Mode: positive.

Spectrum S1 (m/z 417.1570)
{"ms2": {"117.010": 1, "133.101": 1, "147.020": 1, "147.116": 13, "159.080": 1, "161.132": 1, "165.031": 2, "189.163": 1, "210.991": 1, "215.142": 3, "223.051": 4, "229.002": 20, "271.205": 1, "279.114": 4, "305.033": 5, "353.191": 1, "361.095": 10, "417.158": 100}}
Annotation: Tentatively CC(C)(C)c1ccc(OP2OCC3(COP(O)OC3)CO2)c(C(C)(C)C)c1 or a related isomer (C19H30O6P2, [M+H]+). It comes off at 42.5 min.
Candidates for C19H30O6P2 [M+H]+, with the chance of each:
  CC(C)(C)c1ccc(OP2OCC3(COP(O)OC3)CO2)c(C(C)(C)C)c1, p=0.35
  not listed, p=0.65
Peak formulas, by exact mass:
  m/z 417.158 C19H31O6P2+ precursor
  m/z 361.095 C15H23O6P2+
  m/z 305.033 C11H15O6P2+
  m/z 279.114 C15H20O3P+
  m/z 229.002 C5H11O6P2+
  m/z 223.051 C11H12O3P+
  m/z 215.142 C15H19O+
  m/z 189.163 C14H21+
  m/z 161.132 C12H17+
  m/z 159.080 C11H11O+
  m/z 147.116 C11H15+
  m/z 133.101 C10H13+

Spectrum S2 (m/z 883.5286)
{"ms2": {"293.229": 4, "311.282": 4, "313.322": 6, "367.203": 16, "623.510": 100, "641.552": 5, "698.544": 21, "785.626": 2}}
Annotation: C47H80O13P+; most likely C47H79O13P as [M+H]+. No structure assigned. It comes off at 42.5 min.
Peak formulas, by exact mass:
  m/z 698.544 C44H74O6+•
  m/z 623.510 C34H71O9+

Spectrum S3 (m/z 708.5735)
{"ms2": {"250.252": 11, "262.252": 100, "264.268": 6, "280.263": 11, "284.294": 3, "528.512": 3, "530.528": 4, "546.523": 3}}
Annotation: Probably HexCer 36:2;O2, C42H79NO8, as [M+H-H2O]+. It comes off at 42.9 min.
Peak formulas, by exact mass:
  m/z 280.263 C18H34NO+
  m/z 264.268 C18H34N+
  m/z 262.252 C18H32N+
  m/z 250.252 C17H32N+

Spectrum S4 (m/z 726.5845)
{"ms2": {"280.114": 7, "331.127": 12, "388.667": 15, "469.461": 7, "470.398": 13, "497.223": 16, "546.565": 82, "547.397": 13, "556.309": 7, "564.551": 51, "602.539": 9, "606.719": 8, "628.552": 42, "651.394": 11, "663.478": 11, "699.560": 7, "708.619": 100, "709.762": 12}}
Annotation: The ion is C42H80NO8+. This scan alone may not settle the call. It comes off at 43.0 min.

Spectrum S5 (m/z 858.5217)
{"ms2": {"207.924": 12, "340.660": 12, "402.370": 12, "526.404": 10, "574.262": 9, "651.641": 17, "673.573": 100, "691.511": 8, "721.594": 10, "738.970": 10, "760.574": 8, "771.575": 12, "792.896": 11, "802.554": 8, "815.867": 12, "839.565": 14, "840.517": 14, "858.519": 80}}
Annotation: The ion is C46H78NNaO10P+. This scan alone may not settle the call. It comes off at 43.1 min.

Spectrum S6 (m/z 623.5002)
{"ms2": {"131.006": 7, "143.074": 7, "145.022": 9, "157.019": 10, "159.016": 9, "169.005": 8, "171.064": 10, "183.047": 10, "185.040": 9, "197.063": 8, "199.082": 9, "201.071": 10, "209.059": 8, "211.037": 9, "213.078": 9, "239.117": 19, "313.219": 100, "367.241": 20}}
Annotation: The ion is C41H67O4+. This scan alone may not settle the call. It comes off at 43.4 min.

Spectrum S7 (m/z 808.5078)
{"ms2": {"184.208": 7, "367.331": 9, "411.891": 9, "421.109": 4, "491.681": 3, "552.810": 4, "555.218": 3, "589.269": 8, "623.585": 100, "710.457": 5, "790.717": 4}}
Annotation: The ion is C44H75NO10P+. This scan alone may not settle the call. Some main peaks are unassigned, so the spectrum may be mixed. It comes off at 43.8 min.

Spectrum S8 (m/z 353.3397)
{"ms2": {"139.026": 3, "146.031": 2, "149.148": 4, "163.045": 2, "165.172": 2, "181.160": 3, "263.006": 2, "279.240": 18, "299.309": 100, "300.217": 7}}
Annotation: Best ion formula, uncertain: C23H45O2+. This scan alone may not settle the call. It comes off at 44.0 min.

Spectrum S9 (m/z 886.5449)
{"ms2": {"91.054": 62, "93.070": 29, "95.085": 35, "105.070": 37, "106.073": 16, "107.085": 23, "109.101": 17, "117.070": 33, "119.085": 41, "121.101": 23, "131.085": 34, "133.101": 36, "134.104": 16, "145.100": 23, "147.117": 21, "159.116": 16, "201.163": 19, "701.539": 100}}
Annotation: Small ions: 147.117 C11H15+, 145.100 C11H13+, 133.101 C10H13+, 131.085 C10H11+, 121.101 C9H13+, 119.085 C9H11+, 117.070 C9H9+, 109.101 C8H13+, 107.085 C8H11+, 105.070 C8H9+, 95.085 C7H11+, 93.070 C7H9+, 91.054 C7H7+. No confident formula. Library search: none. It comes off at 44.4 min.

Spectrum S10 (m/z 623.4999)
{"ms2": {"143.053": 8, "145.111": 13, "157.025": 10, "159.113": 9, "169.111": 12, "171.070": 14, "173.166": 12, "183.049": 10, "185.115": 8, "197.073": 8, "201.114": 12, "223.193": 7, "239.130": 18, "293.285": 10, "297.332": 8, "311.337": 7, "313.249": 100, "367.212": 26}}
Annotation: The ion is C41H67O4+. This scan alone may not settle the call. Some main peaks are unassigned, so the spectrum may be mixed. It comes off at 44.4 min.

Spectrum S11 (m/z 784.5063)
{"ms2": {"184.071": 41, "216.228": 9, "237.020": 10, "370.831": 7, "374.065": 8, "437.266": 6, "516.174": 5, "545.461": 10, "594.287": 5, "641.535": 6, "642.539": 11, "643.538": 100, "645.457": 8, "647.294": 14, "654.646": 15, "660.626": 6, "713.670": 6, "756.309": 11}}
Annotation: The ion is C42H75NO10P+. This scan alone may not settle the call. It comes off at 44.5 min.

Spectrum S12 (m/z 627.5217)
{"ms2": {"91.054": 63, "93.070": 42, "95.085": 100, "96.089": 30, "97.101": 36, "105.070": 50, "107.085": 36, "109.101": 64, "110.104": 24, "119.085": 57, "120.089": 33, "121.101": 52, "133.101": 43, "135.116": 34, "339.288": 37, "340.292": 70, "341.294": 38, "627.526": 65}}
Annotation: Small ions: 135.116 C10H15+, 133.101 C10H13+, 121.101 C9H13+, 119.085 C9H11+, 109.101 C8H13+, 107.085 C8H11+, 105.070 C8H9+, 97.101 C7H13+, 95.085 C7H11+, 93.070 C7H9+, 91.054 C7H7+. No confident formula. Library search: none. It comes off at 44.6 min.

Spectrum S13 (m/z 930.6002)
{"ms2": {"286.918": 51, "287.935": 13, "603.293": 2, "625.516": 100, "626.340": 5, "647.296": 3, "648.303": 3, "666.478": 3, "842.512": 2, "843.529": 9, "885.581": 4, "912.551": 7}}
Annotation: Best ion formula, uncertain: C49H89NO13P+. This scan alone may not settle the call. It comes off at 44.7 min.

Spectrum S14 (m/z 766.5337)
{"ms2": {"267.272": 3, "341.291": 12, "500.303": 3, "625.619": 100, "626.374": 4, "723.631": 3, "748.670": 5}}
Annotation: The ion is C43H77NO8P+. This scan alone may not settle the call. Some main peaks are unassigned, so the spectrum may be mixed. It comes off at 44.7 min.

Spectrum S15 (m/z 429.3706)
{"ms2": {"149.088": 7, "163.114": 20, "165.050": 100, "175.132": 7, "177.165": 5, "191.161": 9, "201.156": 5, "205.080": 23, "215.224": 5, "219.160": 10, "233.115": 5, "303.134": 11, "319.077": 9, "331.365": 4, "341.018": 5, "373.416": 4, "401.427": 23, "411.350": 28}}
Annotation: The ion is C29H49O2+. This scan alone may not settle the call. Some main peaks are unassigned, so the spectrum may be mixed. It comes off at 45.2 min.

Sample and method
Organism: Mus musculus
MS platform: LTQ Orbitrap Velos
Extract: MPLEx chloroform/methanol, lipid phase
Method: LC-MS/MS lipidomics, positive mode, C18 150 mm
Time: 2 days
Material: brain cortex
Treatment: mock (PBS)
Strain: C57BL/6J
Dataset: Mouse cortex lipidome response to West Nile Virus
Keywords: omics, lipidomics, WNV
